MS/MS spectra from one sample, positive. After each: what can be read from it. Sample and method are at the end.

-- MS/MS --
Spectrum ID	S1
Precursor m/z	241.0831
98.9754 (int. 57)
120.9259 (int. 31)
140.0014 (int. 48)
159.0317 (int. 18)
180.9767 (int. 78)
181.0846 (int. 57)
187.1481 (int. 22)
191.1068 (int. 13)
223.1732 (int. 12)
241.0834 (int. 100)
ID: Unassigned. Observed at 27 s.

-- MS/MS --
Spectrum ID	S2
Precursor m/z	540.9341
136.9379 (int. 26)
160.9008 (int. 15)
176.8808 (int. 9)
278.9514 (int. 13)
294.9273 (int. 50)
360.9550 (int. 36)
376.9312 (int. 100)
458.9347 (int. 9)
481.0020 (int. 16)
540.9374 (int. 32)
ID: Reads as inorganic or metal-containing ion. Observed at 29 s.

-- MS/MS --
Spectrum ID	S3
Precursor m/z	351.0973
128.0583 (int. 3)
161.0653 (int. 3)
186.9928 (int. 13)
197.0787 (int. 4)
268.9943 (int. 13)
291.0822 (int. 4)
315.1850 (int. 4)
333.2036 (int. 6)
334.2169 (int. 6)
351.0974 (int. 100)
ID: Unknown. Observed at 30 s.

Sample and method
Sample origin: Homo sapiens
Preparation in this study: Serum lipid extraction.
Material: serum
Clinical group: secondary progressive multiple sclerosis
Method: LC-QTOF positive mode
Study: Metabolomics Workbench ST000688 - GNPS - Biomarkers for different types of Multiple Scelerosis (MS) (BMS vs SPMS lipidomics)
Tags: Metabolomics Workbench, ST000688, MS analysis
